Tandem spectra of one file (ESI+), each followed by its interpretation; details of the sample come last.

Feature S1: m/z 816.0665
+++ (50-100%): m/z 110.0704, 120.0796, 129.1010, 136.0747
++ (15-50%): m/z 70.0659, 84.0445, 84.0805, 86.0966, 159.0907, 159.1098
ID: Small ions: 159.0907 C10H11N2+, 136.0747 C8H10NO+, 129.1010 C6H13N2O+, 120.0796 C8H10N+, 110.0704 C5H8N3+, 84.0805 C5H10N+. Possible markers: 159.0907 (tryptophan immonium), 136.0747 (tyrosine immonium), 120.0796 (phenylalanine immonium). No formula scored well. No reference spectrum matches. It comes off at 4.8 min.

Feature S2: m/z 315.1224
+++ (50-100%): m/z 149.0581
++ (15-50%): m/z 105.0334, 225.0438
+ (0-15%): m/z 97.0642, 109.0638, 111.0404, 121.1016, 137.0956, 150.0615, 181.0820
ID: Small ions: 109.0638 C7H9O+, 97.0642 C6H9O+. No formula scored well. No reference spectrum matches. It comes off at 6.1 min.

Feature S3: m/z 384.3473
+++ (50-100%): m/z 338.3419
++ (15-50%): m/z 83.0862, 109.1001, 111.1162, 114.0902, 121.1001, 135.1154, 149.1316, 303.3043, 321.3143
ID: Mass differences fit CH2O2 to 338.3419. Small ions: 149.1316 C11H17+, 135.1154 C10H15+, 121.1001 C9H13+, 114.0902 C6H12NO+, 111.1162 C8H15+, 109.1001 C8H13+. No formula scored well. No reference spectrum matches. It comes off at 8.5 min.

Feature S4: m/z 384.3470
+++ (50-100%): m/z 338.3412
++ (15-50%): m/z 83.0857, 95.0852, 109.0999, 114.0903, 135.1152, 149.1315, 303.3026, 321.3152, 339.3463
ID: Mass differences fit CH2O2 to 338.3412. Small ions: 149.1315 C11H17+, 114.0903 C6H12NO+, 109.0999 C8H13+, 95.0852 C7H11+. No formula scored well. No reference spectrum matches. It comes off at 8.5 min.

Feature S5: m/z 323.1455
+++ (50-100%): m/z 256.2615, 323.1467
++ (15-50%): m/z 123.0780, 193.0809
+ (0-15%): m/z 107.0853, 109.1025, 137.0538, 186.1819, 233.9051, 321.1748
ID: Best ion formula, uncertain: C16H20N4NaO2+. Much of the strong signal is not assigned to this ion. It comes off at 9.0 min.

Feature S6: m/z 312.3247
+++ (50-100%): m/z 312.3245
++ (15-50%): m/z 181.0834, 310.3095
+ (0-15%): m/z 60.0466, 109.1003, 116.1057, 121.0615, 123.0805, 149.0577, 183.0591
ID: Ion C20H42NO+, likely [M+H]+ of C20H41NO; structure open. It comes off at 9.1 min.

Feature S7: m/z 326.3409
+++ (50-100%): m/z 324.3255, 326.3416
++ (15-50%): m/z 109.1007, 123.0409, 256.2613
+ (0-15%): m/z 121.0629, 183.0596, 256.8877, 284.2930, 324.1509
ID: Mass differences fit C3H6 to 284.2930. Small ions: 109.1007 C8H13+. No formula scored well. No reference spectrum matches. It comes off at 9.4 min.

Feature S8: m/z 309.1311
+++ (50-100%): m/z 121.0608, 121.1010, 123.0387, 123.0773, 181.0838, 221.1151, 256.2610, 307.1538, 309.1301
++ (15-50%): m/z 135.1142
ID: Best ion formula, uncertain: C16H21O6+. Much of the strong signal is not assigned to this ion. It comes off at 9.4 min.

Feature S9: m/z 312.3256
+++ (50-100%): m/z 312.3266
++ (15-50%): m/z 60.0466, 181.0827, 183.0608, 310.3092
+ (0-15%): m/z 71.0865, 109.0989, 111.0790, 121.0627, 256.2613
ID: No formula scored well. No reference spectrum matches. It comes off at 9.6 min.

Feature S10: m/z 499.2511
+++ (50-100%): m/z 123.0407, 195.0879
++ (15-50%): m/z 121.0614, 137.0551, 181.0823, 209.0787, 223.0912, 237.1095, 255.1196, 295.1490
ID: No formula scored well. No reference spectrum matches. It comes off at 9.7 min.

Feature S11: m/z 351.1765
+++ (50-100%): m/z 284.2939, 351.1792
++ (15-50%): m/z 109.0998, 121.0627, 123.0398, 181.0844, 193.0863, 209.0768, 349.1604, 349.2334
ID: No formula scored well. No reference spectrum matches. It comes off at 9.7 min.

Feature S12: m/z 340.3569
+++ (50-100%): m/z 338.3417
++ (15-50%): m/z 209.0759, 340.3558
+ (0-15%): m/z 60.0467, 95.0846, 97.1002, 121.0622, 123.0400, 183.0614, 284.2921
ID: Small ions: 97.1002 C7H13+, 95.0846 C7H11+. No formula scored well. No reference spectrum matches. It comes off at 9.7 min.

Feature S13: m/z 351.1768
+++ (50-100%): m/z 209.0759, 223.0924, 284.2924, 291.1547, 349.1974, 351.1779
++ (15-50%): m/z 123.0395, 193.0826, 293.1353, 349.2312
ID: No formula scored well. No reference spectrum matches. It comes off at 9.8 min.

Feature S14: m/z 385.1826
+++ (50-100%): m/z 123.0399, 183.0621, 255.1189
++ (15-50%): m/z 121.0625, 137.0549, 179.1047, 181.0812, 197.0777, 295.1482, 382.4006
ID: No formula scored well. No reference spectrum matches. It comes off at 10.0 min.

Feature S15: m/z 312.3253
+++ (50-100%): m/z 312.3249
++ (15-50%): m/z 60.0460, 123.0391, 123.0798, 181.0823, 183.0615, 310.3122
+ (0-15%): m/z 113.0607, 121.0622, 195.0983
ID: No formula scored well. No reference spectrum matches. It comes off at 10.1 min.

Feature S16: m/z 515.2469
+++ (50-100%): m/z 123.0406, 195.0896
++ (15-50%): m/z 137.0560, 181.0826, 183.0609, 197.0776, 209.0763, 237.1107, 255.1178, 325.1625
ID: No formula scored well. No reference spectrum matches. It comes off at 10.4 min.

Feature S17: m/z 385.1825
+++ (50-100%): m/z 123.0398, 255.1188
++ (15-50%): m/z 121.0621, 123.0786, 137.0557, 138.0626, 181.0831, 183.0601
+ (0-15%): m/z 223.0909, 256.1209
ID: No formula scored well. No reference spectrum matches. It comes off at 10.6 min.

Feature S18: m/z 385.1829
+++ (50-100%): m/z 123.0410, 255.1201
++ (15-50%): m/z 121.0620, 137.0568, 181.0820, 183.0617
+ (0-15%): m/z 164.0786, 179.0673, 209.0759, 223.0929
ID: No formula scored well. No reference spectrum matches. It comes off at 11.0 min.

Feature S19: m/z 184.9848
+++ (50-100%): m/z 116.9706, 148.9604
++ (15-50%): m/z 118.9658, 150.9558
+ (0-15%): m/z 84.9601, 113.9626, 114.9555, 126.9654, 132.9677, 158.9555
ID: Likely inorganic or metal-containing ion. (p = 0.80). It comes off at 12.2 min.

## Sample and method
Mass spectrometer: maXis
Run type: blank
Data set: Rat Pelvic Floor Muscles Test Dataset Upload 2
